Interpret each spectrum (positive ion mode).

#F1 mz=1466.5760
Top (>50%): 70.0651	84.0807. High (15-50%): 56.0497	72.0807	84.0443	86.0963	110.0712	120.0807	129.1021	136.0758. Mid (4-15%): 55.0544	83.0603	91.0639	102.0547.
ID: By mass alone: 120.0807 C8H10N+, 110.0712 C5H8N3+, 86.0963 C5H12N+, 84.0807 C5H10N+, 70.0651 C4H8N+. Possible markers: 120.0807 (phenylalanine immonium), 110.0712 (histidine immonium), 86.0963 (leucine or isoleucine immonium). Formula: undetermined. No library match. Elutes at 5.3 min.

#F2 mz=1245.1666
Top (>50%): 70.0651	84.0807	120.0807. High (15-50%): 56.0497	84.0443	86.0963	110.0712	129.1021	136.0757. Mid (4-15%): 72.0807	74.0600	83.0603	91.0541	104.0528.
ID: By mass alone: 120.0807 C8H10N+, 86.0963 C5H12N+, 84.0807 C5H10N+, 84.0443 C4H6NO+, 70.0651 C4H8N+. Possible markers: 120.0807 (phenylalanine immonium), 86.0963 (leucine or isoleucine immonium), 84.0807 (lysine or pipecolate immonium). Formula: undetermined. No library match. Elutes at 5.3 min.

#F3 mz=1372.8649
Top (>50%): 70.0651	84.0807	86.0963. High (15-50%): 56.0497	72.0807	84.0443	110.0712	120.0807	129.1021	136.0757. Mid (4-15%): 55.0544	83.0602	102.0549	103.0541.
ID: By mass alone: 120.0807 C8H10N+, 110.0712 C5H8N3+, 86.0963 C5H12N+, 84.0807 C5H10N+, 70.0651 C4H8N+. Possible markers: 120.0807 (phenylalanine immonium), 110.0712 (histidine immonium), 86.0963 (leucine or isoleucine immonium). Formula: undetermined. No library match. Elutes at 5.3 min.

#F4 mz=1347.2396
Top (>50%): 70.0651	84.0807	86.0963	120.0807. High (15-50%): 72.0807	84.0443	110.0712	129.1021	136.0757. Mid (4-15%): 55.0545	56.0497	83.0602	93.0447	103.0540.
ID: By mass alone: 120.0807 C8H10N+, 110.0712 C5H8N3+, 86.0963 C5H12N+, 84.0807 C5H10N+, 70.0651 C4H8N+. Possible markers: 120.0807 (phenylalanine immonium), 110.0712 (histidine immonium), 86.0963 (leucine or isoleucine immonium). Formula: undetermined. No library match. Elutes at 5.3 min.

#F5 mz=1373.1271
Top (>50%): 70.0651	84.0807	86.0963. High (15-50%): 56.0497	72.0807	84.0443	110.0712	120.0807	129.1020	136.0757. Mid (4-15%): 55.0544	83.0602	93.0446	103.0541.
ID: By mass alone: 120.0807 C8H10N+, 110.0712 C5H8N3+, 86.0963 C5H12N+, 84.0807 C5H10N+, 70.0651 C4H8N+. Possible markers: 120.0807 (phenylalanine immonium), 110.0712 (histidine immonium), 86.0963 (leucine or isoleucine immonium). Formula: undetermined. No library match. Elutes at 5.3 min.

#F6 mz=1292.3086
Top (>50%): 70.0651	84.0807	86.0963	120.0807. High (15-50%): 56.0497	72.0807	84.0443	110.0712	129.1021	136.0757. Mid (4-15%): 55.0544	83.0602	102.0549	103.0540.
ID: By mass alone: 120.0807 C8H10N+, 110.0712 C5H8N3+, 86.0963 C5H12N+, 84.0807 C5H10N+, 70.0651 C4H8N+. Possible markers: 120.0807 (phenylalanine immonium), 110.0712 (histidine immonium), 86.0963 (leucine or isoleucine immonium). Formula: undetermined. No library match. Elutes at 5.3 min.

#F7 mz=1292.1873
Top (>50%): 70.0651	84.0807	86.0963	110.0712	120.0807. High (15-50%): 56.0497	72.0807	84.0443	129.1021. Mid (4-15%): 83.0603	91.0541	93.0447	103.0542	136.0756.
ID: By mass alone: 120.0807 C8H10N+, 110.0712 C5H8N3+, 86.0963 C5H12N+, 84.0807 C5H10N+, 70.0651 C4H8N+. Possible markers: 120.0807 (phenylalanine immonium), 110.0712 (histidine immonium), 86.0963 (leucine or isoleucine immonium). Formula: undetermined. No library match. Elutes at 5.3 min.

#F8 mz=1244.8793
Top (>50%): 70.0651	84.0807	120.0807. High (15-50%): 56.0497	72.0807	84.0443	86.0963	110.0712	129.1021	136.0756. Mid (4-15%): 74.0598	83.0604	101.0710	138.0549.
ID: By mass alone: 129.1021 C6H13N2O+, 120.0807 C8H10N+, 86.0963 C5H12N+, 84.0807 C5H10N+, 70.0651 C4H8N+. Possible markers: 120.0807 (phenylalanine immonium), 86.0963 (leucine or isoleucine immonium), 84.0807 (lysine or pipecolate immonium). Formula: undetermined. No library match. Elutes at 5.3 min.

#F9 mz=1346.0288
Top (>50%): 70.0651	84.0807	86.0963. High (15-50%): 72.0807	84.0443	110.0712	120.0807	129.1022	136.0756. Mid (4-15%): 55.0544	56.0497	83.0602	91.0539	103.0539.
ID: By mass alone: 120.0807 C8H10N+, 110.0712 C5H8N3+, 86.0963 C5H12N+, 84.0807 C5H10N+, 70.0651 C4H8N+. Possible markers: 120.0807 (phenylalanine immonium), 110.0712 (histidine immonium), 86.0963 (leucine or isoleucine immonium). Formula: undetermined. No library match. Elutes at 5.3 min.

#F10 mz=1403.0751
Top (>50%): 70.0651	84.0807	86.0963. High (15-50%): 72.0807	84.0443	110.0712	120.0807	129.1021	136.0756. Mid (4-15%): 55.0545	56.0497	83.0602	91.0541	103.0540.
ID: By mass alone: 120.0807 C8H10N+, 110.0712 C5H8N3+, 86.0963 C5H12N+, 84.0807 C5H10N+, 70.0651 C4H8N+. Possible markers: 120.0807 (phenylalanine immonium), 110.0712 (histidine immonium), 86.0963 (leucine or isoleucine immonium). Formula: undetermined. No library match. Elutes at 5.3 min.

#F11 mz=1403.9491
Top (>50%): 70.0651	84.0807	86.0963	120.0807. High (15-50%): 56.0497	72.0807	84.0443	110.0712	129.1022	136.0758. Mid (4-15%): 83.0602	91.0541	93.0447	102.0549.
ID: By mass alone: 120.0807 C8H10N+, 110.0712 C5H8N3+, 86.0963 C5H12N+, 84.0807 C5H10N+, 70.0651 C4H8N+. Possible markers: 120.0807 (phenylalanine immonium), 110.0712 (histidine immonium), 86.0963 (leucine or isoleucine immonium). Formula: undetermined. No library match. Elutes at 5.3 min.

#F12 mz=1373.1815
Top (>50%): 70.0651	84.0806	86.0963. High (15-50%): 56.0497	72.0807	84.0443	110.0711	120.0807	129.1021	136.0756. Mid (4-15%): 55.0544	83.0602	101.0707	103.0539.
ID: By mass alone: 120.0807 C8H10N+, 110.0711 C5H8N3+, 86.0963 C5H12N+, 84.0806 C5H10N+, 70.0651 C4H8N+. Possible markers: 120.0807 (phenylalanine immonium), 110.0711 (histidine immonium), 86.0963 (leucine or isoleucine immonium). Formula: undetermined. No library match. Elutes at 5.3 min.

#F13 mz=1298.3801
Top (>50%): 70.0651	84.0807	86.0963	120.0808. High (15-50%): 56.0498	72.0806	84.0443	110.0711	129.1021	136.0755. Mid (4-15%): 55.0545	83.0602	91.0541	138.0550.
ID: By mass alone: 120.0808 C8H10N+, 110.0711 C5H8N3+, 86.0963 C5H12N+, 84.0807 C5H10N+, 70.0651 C4H8N+. Possible markers: 120.0808 (phenylalanine immonium), 110.0711 (histidine immonium), 86.0963 (leucine or isoleucine immonium). Formula: undetermined. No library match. Elutes at 5.3 min.

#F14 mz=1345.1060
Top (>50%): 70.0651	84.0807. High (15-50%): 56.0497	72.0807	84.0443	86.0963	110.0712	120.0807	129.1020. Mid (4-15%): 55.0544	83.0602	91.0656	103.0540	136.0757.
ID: By mass alone: 120.0807 C8H10N+, 110.0712 C5H8N3+, 86.0963 C5H12N+, 84.0807 C5H10N+, 70.0651 C4H8N+. Possible markers: 120.0807 (phenylalanine immonium), 110.0712 (histidine immonium), 86.0963 (leucine or isoleucine immonium). Formula: undetermined. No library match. Elutes at 5.3 min.

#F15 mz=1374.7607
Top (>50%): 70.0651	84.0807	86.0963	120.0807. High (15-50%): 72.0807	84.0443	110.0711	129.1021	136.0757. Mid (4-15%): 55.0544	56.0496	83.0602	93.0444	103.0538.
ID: By mass alone: 120.0807 C8H10N+, 110.0711 C5H8N3+, 86.0963 C5H12N+, 84.0807 C5H10N+, 70.0651 C4H8N+. Possible markers: 120.0807 (phenylalanine immonium), 110.0711 (histidine immonium), 86.0963 (leucine or isoleucine immonium). Formula: undetermined. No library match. Elutes at 5.3 min.

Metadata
Source: Mus musculus
Mass spectrometer: Q Exactive
Preparation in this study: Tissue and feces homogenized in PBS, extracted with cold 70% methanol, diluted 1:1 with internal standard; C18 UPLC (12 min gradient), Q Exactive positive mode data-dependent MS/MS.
Run details: material: blood serum; extract: 70% methanol; genotype: Baat knockout
Data set: BAAT knockout mouse metabolome
MassIVE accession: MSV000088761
